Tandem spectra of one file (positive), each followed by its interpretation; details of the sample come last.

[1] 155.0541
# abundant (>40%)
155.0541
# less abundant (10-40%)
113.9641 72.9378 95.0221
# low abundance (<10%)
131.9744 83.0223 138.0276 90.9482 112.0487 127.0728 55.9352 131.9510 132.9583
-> Likely inorganic or metal-containing ion. (p = 0.80). RT = 0.3 min

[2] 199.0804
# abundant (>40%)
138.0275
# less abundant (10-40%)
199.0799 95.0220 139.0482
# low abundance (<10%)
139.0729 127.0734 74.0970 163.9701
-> Tentative formulas, best first: C5H12N4NaO3+ 0.09. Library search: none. RT = 0.3 min

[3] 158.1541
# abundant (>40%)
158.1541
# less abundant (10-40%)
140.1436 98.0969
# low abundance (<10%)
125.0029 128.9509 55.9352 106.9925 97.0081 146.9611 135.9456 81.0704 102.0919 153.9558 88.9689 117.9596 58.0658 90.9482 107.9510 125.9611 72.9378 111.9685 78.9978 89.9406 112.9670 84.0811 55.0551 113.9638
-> The ion is C9H20NO+. RT = 0.4 min

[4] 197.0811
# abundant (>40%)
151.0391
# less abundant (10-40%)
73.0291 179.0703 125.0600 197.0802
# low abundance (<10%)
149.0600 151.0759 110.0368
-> [M+H]+ of C10H12O4; best candidate, uncertain: beta-Hydroxypropiovanillone, COc1cc(C(=O)CCO)ccc1O. Class: Organooxygen compounds. (p = 0.57). RT = 2.0 min.
Possible structures for C10H12O4 [M+H]+ (probability): beta-Hydroxypropiovanillone, COc1cc(C(=O)CCO)ccc1O, p=57%; 3-hydroxy-1-(3-hydroxy-4-methoxyphenyl)propan-1-one, COc1ccc(C(=O)CCO)cc1O, p=3%; something else, p=40%
Assigned peaks: 197.0802: precursor; 179.0703: C10H11O3+ loss of H2O; 151.0391: C8H7O3+ loss of C2H6O; 125.0600: C7H9O2+ loss of C3H4O2; 73.0291: C3H5O2+ loss of C7H8O2

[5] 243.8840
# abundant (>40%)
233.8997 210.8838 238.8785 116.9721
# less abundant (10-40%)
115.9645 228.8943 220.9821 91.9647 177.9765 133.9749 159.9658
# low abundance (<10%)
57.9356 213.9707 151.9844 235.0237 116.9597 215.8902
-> Likely inorganic or metal-containing ion. (p = 0.80). RT = 6.0 min

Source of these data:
Mass spectrometer: Q Exactive
Method: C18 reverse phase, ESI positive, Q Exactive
Run type: blank
Project: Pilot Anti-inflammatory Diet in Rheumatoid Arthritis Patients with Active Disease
